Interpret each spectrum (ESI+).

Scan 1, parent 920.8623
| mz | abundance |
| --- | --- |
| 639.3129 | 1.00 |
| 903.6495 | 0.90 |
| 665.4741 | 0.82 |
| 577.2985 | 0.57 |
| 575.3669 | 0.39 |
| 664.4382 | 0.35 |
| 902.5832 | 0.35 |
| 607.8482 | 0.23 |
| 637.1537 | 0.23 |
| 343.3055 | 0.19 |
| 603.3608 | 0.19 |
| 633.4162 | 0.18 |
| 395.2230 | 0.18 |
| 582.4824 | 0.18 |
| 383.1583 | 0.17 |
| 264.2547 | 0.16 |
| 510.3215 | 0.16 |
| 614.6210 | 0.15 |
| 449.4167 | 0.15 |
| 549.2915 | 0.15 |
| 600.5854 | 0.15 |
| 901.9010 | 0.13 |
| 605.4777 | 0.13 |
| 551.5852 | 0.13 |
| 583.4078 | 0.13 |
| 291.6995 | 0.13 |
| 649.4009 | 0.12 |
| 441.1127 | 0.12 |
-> Ion formula probably C58H114NO6+. Much of the strong signal is not assigned to this ion. It comes off at 1686 s.

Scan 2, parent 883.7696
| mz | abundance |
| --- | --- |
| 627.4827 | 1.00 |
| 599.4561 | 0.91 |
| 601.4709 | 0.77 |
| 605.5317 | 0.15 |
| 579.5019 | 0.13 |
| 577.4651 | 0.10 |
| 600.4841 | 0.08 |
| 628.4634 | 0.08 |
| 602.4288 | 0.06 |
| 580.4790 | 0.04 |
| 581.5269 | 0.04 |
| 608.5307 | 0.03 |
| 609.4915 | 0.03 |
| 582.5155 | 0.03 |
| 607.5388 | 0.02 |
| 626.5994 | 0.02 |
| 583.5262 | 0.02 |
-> Ion formula probably C55H104NaO6+. This scan alone may not settle the call. Much of the strong signal is not assigned to this ion. It comes off at 1715 s.

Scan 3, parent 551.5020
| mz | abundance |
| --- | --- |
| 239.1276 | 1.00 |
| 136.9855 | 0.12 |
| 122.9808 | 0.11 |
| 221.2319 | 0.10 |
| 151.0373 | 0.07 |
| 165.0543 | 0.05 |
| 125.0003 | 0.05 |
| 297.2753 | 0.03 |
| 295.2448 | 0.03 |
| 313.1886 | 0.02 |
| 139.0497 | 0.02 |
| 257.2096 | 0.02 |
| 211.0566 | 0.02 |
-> Ion formula C35H67O4+; adduct and structure open. This scan alone may not settle the call. It comes off at 1685 s.

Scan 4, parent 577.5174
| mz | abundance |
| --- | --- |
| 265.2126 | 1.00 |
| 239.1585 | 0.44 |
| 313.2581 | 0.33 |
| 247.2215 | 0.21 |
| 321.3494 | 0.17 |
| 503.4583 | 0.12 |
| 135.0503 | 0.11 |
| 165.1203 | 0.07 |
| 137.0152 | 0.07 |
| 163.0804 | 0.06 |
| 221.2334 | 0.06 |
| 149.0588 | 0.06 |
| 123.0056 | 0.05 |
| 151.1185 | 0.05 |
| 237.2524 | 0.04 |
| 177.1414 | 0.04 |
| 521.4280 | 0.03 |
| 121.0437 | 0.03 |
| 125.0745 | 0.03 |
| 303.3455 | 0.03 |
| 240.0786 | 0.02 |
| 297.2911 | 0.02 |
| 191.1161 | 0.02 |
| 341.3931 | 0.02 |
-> Ion formula probably C37H69O4+. This scan alone may not settle the call. Much of the strong signal is not assigned to this ion. It comes off at 1692 s.

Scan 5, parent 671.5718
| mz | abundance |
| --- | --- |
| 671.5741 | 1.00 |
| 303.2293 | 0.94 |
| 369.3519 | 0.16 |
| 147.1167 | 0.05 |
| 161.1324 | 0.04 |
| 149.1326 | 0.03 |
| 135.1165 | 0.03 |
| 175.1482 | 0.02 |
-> Tentatively the lipid CE 18:2 (C45H76O2, [M+Na]+). It comes off at 1706 s.
Assigned peaks: 147.1167 C11H15+; 161.1324 C12H17+; 303.2293 C18H32NaO2+; 369.3519 C27H45+; 671.5741 C45H76NaO2+ precursor

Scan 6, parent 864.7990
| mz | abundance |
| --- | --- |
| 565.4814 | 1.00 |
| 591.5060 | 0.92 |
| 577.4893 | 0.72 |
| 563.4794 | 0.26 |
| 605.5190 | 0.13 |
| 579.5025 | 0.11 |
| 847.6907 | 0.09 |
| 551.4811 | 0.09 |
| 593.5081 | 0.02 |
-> Ion formula probably C54H106NO6+. It comes off at 1700 s.

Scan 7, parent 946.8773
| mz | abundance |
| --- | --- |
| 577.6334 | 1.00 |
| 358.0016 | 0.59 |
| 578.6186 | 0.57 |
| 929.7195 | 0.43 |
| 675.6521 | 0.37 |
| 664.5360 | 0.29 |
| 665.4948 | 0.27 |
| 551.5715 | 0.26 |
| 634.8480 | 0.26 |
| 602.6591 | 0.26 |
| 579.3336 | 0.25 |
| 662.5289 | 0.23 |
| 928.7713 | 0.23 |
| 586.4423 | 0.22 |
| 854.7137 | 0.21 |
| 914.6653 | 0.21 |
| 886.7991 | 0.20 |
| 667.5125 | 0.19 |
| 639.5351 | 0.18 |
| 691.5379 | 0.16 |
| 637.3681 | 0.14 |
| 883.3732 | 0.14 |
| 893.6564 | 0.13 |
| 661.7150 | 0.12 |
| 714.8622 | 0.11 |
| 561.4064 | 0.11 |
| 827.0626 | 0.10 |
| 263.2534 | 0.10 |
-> Ion formula probably C60H116NO6+. It comes off at 1684 s.

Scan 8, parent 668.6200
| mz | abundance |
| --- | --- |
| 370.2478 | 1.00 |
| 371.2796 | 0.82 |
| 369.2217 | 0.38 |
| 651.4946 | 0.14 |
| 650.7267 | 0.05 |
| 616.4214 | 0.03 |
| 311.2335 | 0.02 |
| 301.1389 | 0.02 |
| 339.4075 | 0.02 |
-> Ion formula probably C41H82NO5+. This scan alone may not settle the call. Much of the strong signal is not assigned to this ion. It comes off at 1707 s.

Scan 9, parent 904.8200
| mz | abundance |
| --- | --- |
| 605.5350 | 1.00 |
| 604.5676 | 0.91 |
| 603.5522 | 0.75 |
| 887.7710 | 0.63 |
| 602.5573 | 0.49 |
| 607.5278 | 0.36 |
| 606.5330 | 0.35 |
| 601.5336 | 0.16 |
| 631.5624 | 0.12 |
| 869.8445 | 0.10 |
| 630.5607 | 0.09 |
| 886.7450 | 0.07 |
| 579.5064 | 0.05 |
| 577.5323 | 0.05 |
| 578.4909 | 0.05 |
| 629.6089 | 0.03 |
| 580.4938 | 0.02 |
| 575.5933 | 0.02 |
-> Ion formula probably C57H108NO6+. The selected precursor is its M+2 isotope peak. It comes off at 1692 s.

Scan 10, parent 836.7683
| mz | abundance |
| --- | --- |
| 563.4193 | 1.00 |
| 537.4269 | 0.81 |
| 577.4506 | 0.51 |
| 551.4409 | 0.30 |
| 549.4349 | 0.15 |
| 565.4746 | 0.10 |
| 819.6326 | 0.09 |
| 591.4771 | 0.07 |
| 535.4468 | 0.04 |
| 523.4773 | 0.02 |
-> Ion formula C52H102NO6+; adduct and structure open. This scan alone may not settle the call. Much of the strong signal is not assigned to this ion. It comes off at 1673 s.

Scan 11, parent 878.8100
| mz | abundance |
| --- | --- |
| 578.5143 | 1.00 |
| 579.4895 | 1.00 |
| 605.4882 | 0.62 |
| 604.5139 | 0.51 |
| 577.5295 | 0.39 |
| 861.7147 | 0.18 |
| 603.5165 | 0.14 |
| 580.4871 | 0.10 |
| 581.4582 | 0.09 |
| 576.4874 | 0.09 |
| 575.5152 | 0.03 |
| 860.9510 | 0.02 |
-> Ion formula C55H108NO6+; adduct and structure open. This scan alone may not settle the call. It comes off at 1690 s.

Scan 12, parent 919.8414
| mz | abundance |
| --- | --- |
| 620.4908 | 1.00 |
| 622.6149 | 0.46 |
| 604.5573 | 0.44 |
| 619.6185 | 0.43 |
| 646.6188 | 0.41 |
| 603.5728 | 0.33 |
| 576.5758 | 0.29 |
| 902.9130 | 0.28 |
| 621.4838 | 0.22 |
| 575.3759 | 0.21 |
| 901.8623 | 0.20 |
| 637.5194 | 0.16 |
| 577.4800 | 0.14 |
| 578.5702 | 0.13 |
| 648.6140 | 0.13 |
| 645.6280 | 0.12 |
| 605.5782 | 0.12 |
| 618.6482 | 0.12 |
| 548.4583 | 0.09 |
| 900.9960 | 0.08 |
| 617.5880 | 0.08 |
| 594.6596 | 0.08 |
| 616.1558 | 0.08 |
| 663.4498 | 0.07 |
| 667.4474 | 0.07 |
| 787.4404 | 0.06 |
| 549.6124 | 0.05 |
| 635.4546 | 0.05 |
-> Ion formula probably C57H111N2O6+. Another ion of the same compound would help confirm this. It comes off at 1714 s.

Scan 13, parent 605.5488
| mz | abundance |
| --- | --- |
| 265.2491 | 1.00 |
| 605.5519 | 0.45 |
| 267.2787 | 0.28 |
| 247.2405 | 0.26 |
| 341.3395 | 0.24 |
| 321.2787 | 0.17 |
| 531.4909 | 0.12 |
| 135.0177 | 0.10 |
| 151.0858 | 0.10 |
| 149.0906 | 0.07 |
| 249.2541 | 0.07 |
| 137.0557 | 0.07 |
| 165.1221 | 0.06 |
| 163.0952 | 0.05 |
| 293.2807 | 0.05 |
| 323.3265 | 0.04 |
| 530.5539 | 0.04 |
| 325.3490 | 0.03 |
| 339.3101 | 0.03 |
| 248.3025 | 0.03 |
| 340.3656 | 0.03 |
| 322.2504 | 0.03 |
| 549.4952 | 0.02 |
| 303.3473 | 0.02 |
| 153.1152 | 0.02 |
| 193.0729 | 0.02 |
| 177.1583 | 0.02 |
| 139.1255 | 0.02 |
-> Ion formula probably C39H73O4+. This scan alone may not settle the call. It comes off at 1713 s.

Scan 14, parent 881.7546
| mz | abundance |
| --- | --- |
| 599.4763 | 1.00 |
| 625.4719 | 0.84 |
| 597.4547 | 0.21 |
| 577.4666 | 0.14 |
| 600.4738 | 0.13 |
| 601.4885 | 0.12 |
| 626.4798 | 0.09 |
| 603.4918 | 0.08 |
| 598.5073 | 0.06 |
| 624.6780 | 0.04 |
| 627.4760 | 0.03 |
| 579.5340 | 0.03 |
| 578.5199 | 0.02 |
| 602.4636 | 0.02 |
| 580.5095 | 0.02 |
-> Ion formula probably C55H102NaO6+. This scan alone may not settle the call. Much of the strong signal is not assigned to this ion. It comes off at 1697 s.

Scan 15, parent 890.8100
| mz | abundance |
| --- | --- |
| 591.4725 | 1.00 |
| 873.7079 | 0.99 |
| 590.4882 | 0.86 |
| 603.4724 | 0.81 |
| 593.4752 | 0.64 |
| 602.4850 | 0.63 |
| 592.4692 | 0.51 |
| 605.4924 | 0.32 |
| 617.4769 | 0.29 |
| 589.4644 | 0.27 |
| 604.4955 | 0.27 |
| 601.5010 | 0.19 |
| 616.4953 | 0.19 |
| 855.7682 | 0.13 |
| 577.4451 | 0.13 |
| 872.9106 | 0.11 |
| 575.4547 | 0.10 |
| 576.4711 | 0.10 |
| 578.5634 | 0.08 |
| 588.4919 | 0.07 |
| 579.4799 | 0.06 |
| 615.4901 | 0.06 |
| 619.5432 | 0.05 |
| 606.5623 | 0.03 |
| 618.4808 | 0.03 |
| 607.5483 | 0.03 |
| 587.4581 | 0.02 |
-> Ion formula probably C56H106NO6+. The selected precursor is its M+2 isotope peak. It comes off at 1676 s.

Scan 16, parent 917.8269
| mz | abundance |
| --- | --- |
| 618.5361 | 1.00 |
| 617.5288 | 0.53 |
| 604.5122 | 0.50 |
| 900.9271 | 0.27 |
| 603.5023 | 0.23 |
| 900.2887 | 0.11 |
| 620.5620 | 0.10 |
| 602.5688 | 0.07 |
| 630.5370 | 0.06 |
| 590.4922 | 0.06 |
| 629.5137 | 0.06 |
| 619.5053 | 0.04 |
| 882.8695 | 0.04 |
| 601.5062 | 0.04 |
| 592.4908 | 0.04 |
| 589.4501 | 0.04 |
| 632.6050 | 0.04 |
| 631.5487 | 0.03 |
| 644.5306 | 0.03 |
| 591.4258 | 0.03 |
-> Ion formula probably C57H109N2O6+. Another ion of the same compound would help confirm this. It comes off at 1694 s.

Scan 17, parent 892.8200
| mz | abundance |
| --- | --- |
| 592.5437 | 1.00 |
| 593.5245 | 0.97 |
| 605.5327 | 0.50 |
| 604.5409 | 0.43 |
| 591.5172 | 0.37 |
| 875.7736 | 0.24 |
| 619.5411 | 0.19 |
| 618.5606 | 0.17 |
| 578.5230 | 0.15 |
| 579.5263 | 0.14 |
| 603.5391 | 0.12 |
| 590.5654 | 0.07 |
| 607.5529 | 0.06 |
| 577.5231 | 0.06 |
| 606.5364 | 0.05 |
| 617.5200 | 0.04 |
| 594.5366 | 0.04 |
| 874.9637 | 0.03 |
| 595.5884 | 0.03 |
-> Ion formula probably C56H108NO6+. The selected precursor is its M+2 isotope peak. It comes off at 1696 s.

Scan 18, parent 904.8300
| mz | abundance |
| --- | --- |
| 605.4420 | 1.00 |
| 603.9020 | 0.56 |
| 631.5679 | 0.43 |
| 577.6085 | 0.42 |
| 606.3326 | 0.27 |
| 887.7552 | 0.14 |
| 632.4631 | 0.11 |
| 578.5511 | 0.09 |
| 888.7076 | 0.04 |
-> Ion formula probably C57H110NO6+. Much of the strong signal is not assigned to this ion. It comes off at 1707 s.

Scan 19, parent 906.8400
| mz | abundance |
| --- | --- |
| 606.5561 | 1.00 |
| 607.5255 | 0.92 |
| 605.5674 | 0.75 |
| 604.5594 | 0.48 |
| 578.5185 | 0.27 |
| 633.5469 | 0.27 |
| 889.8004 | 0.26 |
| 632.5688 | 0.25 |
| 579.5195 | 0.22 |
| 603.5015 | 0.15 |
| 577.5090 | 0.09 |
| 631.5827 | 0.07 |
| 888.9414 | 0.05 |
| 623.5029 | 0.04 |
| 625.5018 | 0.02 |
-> Ion formula probably C57H110NO6+. The selected precursor is its M+2 isotope peak. It comes off at 1709 s.

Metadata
Organism or sample type: Homo sapiens
Acquired on: LTQ Velos ETD
Method: LC-MS/MS lipidomics, positive mode
Material: blood plasma
Clinical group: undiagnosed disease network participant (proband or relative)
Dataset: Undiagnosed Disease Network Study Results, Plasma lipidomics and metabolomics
